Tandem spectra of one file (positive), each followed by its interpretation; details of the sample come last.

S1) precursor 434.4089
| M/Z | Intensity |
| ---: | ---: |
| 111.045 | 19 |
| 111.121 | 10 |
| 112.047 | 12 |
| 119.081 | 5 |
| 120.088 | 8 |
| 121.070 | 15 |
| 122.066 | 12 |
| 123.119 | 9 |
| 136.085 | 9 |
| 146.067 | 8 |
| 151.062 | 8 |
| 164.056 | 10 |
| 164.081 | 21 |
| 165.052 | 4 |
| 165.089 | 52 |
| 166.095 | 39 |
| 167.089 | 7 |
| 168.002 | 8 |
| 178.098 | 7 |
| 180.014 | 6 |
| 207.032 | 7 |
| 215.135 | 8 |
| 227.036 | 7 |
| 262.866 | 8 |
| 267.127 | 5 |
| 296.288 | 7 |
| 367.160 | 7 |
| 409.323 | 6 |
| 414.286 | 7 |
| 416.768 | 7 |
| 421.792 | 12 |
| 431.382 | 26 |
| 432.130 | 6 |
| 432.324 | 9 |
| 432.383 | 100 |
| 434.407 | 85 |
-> Ion formula probably C29H53O2+. What was isolated is the M+1 isotope of that ion. Retention time: 817 s.

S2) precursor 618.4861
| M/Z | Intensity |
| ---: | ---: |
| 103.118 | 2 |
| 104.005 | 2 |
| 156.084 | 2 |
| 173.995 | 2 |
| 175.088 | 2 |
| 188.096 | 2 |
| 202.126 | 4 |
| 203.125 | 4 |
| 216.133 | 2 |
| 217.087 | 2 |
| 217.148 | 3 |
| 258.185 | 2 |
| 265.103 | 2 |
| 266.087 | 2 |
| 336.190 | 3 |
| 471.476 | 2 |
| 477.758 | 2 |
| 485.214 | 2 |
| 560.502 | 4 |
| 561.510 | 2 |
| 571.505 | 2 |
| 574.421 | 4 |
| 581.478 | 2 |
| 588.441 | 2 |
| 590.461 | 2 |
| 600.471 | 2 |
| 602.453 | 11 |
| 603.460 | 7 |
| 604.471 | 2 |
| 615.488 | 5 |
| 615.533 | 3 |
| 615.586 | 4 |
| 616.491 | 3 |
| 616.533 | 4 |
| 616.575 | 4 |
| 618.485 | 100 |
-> Ion formula probably C34H69NO6P+. Retention time: 839 s.

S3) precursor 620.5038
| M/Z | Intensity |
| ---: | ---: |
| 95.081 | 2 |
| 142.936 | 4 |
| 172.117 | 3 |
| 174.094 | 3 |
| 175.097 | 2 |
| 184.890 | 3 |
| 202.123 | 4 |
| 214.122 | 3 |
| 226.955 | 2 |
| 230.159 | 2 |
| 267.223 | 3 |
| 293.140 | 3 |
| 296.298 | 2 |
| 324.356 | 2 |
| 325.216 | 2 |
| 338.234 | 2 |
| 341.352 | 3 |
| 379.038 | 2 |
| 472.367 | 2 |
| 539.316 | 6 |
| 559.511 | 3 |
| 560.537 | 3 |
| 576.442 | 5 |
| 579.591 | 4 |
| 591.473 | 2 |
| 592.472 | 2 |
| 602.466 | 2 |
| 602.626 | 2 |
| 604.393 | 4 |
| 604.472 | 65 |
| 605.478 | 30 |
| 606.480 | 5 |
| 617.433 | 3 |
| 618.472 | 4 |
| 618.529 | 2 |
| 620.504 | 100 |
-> Ranked ion formulas (unconfirmed): C41H66NO3+, score 0.56. The first would be C41H65NO3 as [M+H]+. Under C41H66NO3+: peaks explained: 604.472 C40H62NO3+, 576.442 C38H58NO3+, 214.122 C14H16NO+. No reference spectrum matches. Retention time: 874 s.

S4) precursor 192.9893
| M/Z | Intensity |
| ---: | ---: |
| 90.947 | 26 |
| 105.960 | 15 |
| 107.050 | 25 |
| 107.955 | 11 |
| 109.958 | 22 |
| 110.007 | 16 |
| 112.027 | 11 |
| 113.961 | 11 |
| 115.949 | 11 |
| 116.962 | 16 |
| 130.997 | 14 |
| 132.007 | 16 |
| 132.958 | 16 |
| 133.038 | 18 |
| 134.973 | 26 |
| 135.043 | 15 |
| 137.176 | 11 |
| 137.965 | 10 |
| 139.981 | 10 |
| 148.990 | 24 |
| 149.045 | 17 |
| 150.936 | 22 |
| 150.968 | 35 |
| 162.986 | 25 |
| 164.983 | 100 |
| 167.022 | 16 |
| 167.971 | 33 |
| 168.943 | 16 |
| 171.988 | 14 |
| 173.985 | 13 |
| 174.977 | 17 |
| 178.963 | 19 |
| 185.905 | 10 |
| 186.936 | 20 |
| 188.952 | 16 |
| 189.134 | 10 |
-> Reads as inorganic or metal-containing ion. Retention time: 898 s.

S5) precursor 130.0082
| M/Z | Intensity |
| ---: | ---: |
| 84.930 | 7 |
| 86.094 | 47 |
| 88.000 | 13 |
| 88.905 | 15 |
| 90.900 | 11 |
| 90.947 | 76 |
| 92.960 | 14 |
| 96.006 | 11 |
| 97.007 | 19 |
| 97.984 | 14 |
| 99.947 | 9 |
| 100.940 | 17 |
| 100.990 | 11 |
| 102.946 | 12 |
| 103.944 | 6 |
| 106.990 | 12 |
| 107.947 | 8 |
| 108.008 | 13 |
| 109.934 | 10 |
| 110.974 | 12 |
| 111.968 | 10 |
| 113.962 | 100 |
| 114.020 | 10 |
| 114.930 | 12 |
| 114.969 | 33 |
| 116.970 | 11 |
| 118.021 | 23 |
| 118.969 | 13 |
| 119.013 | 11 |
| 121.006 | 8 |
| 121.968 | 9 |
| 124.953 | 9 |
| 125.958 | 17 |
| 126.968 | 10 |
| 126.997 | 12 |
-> Reads as inorganic or metal-containing ion. Retention time: 899 s.

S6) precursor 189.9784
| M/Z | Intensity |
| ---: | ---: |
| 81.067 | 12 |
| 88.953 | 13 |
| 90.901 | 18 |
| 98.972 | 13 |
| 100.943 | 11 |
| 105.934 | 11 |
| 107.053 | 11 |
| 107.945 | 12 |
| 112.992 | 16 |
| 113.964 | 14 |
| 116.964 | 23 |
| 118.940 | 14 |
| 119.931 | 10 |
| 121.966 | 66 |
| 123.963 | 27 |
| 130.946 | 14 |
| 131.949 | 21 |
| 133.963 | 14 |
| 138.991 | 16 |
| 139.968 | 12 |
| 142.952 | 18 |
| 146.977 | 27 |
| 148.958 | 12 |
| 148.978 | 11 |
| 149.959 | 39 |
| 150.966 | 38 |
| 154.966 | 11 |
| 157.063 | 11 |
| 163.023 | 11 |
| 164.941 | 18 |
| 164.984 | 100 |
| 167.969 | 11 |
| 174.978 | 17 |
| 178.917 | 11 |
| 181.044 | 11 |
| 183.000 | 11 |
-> Reads as inorganic or metal-containing ion. Retention time: 901 s.

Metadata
Source: Mus musculus
Mass spectrometer: maXis
Preparation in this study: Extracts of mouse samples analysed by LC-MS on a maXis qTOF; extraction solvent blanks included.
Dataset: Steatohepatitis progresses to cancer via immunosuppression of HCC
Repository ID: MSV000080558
